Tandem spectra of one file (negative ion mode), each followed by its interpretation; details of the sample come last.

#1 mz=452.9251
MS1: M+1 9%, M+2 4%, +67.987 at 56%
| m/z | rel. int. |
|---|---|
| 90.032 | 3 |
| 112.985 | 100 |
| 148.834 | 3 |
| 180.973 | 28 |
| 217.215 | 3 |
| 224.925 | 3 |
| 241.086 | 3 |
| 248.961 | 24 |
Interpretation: Reads as inorganic or metal-containing ion. Retention 19.8 min. CE 25.

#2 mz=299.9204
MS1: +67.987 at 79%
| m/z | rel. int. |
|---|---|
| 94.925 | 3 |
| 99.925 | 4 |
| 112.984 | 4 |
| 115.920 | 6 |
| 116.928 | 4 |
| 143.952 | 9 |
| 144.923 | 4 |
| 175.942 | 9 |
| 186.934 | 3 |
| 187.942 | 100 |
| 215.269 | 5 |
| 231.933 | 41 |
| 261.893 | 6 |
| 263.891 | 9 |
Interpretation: Reads as inorganic or metal-containing ion. Retention 19.7 min. CE 25.

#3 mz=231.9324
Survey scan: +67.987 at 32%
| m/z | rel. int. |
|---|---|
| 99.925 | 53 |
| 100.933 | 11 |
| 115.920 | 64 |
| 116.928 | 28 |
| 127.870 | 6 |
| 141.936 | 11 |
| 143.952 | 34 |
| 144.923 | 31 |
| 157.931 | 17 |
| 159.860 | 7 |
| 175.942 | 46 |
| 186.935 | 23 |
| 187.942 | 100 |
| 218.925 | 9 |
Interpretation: Reads as inorganic or metal-containing ion. Retention 19.8 min. CE 25.

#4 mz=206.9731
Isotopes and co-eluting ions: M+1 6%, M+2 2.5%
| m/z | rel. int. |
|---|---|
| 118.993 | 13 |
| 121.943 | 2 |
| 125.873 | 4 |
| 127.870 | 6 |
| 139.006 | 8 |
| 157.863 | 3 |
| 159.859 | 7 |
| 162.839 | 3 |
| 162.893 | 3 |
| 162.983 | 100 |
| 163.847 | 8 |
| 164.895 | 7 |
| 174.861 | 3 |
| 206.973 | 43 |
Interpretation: Reads as inorganic or metal-containing ion. Retention 19.8 min. CE 25.

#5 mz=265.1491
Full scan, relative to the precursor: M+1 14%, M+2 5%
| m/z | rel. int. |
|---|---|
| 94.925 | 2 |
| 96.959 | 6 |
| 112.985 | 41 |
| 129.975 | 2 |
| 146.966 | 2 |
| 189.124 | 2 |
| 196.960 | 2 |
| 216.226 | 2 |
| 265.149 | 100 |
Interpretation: Reads as inorganic or metal-containing ion. Retention 19.8 min. CE 25.

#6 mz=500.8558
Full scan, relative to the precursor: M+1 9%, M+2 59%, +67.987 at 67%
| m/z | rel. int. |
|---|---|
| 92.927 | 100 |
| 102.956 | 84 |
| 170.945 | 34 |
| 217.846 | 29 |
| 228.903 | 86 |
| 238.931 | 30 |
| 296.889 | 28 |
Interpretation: Reads as inorganic or metal-containing ion. Retention 19.8 min. CE 25.

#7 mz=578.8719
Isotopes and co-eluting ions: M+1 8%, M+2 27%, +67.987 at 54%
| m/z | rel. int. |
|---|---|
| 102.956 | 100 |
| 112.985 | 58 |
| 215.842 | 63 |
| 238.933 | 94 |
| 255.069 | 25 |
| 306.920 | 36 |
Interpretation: Reads as inorganic or metal-containing ion. Retention 19.7 min. CE 25.

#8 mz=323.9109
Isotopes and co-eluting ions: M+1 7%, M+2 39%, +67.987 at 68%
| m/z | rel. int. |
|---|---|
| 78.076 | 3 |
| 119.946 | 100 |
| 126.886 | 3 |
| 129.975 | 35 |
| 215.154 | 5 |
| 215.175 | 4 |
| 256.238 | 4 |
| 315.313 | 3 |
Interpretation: Reads as inorganic or metal-containing ion. Retention 19.8 min. CE 25.

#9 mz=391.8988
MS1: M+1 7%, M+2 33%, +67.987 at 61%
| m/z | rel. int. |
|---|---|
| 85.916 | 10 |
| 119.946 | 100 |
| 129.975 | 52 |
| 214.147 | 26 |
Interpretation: Reads as inorganic or metal-containing ion. Retention 19.8 min. CE 25.

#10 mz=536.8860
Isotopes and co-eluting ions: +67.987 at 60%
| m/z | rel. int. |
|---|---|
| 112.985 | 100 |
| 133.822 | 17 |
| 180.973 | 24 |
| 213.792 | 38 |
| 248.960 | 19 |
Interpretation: Reads as inorganic or metal-containing ion. Retention 19.8 min. CE 25.

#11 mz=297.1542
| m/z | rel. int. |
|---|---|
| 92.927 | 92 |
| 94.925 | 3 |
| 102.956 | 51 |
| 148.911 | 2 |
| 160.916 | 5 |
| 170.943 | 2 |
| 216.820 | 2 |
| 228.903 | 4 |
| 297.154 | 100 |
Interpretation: Reads as inorganic or metal-containing ion. The spectrum may be mixed. Retention 19.8 min. CE 25.

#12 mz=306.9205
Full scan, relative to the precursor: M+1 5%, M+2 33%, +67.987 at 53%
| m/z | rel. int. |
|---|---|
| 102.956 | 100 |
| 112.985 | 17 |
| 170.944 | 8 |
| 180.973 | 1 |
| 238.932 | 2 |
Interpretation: Reads as inorganic or metal-containing ion. Retention 19.8 min. CE 25.

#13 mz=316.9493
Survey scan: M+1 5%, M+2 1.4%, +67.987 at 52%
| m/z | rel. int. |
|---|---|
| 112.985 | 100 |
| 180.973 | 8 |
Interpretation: Probably not a sample metabolite as such: salt cluster ion, C5HO6F6Na2-. Retention 19.8 min. CE 25.

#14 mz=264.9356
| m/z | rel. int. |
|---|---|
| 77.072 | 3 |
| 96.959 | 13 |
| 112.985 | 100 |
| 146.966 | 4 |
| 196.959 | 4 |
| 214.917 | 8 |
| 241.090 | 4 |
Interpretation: Reads as inorganic or metal-containing ion. A better scan would help confirm this. The spectrum may be mixed. Retention 19.8 min. CE 25.

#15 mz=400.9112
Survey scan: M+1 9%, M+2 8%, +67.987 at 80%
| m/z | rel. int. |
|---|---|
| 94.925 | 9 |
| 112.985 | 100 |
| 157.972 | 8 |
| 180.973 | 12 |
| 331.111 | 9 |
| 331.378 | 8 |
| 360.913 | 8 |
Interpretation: Probably not a sample metabolite as such: salt cluster ion, C6O6F9NaK-. Retention 19.8 min. CE 25.

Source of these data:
Organism or sample type: Homo sapiens
MS platform: ABI Sciex 6600 TripleTOF
Preparation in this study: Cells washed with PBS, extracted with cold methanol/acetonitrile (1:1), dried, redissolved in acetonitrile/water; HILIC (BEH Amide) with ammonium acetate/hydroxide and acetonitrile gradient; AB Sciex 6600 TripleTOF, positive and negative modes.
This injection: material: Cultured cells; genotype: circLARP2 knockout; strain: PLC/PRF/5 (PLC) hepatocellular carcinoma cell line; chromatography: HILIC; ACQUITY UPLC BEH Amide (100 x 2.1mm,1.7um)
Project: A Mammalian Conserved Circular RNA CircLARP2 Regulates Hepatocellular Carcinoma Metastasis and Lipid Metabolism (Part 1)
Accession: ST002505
